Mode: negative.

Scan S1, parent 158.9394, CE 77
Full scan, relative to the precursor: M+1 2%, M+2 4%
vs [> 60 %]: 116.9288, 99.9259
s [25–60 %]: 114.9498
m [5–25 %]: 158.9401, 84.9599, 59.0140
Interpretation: Likely inorganic or metal-containing ion. RT 11.4 min.

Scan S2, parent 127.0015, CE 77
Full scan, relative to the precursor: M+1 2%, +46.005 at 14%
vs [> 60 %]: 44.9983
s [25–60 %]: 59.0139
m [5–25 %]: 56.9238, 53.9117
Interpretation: Reads as salt cluster ion (C3H4O4Na-). This scan alone may not settle the call. RT 11.4 min.

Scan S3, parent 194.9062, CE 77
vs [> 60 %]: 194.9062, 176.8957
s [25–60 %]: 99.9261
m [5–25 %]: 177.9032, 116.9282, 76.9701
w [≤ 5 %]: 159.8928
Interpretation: Likely inorganic or metal-containing ion. RT 11.4 min.

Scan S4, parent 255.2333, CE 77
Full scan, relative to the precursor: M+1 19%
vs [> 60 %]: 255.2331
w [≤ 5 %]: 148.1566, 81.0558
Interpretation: Ion formula probably C16H31O2-. This scan alone may not settle the call. RT 11.4 min.

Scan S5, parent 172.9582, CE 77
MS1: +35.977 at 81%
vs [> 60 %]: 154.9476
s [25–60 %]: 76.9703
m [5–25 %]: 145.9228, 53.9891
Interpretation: Ion formula probably C2H5O5S2-. This scan alone may not settle the call. RT 11.4 min.
Annotated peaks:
  76.9703 CHO2S-
  154.9476 C2H3O4S2-

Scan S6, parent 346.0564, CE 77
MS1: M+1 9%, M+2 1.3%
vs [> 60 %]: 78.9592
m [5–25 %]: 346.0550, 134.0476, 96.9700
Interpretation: [M-H]- of C10H14N5O7P, probably adenosine 5'-monophosphate, Nc1ncnc2c1ncn2C1OC(COP(=O)(O)O)C(O)C1O. Class: Purine nucleotides. RT 11.4 min.
Annotated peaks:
  78.9592 O3P- metaphosphate
  96.9700 H2O4P- dihydrogen phosphate
  134.0476 C5H4N5- deprotonated adenine
  346.0550 C10H13N5O7P- (precursor)
Possible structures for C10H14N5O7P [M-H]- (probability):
  adenosine 5'-monophosphate, Nc1ncnc2c1ncn2C1OC(COP(=O)(O)O)C(O)C1O (86%)
  none of these (14%)

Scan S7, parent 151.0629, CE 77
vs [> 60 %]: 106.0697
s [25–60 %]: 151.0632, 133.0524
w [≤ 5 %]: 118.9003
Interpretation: Ion formula probably C6H7N4O-. This scan alone may not settle the call. Some main peaks are unassigned, so the spectrum may be mixed. RT 11.4 min.

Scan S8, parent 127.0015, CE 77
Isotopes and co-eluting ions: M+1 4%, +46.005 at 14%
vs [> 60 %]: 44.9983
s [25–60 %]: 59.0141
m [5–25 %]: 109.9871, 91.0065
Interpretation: Reads as salt cluster ion (C3H4O4Na-). This scan alone may not settle the call. RT 11.5 min.

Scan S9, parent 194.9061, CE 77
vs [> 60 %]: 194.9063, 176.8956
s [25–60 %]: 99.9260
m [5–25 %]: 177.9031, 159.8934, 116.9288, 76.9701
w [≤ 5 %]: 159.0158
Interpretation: Likely inorganic or metal-containing ion. RT 11.5 min.

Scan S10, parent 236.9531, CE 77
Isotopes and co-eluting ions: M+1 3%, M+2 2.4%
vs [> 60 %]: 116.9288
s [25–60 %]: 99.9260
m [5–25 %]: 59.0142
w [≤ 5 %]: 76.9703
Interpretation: Likely inorganic or metal-containing ion. This scan alone may not settle the call. RT 11.5 min.

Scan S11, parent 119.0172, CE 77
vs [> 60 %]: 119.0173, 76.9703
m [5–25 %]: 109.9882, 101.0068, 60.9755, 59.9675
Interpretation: Ion formula probably C4H7O2S-. Class: Sulfonyls. RT 11.5 min.
Annotated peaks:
  60.9755 CHOS-
  76.9703 CHO2S-
  101.0068 C4H5OS-
  119.0173 C4H7O2S- (precursor)

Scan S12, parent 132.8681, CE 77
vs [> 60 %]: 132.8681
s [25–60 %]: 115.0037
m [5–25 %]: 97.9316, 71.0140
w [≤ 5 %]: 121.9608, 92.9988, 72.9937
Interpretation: Unassigned. The spectrum may be mixed. RT 11.5 min.

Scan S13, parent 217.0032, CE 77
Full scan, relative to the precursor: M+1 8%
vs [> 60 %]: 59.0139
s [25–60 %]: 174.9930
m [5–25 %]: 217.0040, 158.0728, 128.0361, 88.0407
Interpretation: Mass differences fit C2H2O to 174.9930. Tentative formulas, best first: C4H11O6P2- (65% of fragment height). RT 11.5 min.

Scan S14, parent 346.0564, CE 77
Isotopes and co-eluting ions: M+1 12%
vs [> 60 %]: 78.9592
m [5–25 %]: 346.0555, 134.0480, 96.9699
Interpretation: [M-H]- of C10H14N5O7P, probably adenosine 5'-monophosphate, Nc1ncnc2c1ncn2C1OC(COP(=O)(O)O)C(O)C1O. Class: Purine nucleotides. RT 11.5 min.
Annotated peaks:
  78.9592 O3P- metaphosphate
  96.9699 H2O4P- dihydrogen phosphate
  134.0480 C5H4N5- deprotonated adenine
  346.0555 C10H13N5O7P- (precursor)
Possible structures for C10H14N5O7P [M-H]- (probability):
  adenosine 5'-monophosphate, Nc1ncnc2c1ncn2C1OC(COP(=O)(O)O)C(O)C1O (86%)
  none of these (14%)

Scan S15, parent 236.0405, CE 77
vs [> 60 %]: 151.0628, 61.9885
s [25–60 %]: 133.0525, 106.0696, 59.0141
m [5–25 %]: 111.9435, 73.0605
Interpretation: No confident match or formula. RT 11.5 min.

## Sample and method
Organism: Escherichia coli
Acquired on: Thermo Orbitrap Exploris 240
Dose: 4x MIC
Material: bacterial cell pellet
Strain: clinical isolate
Time: 2 h
Title: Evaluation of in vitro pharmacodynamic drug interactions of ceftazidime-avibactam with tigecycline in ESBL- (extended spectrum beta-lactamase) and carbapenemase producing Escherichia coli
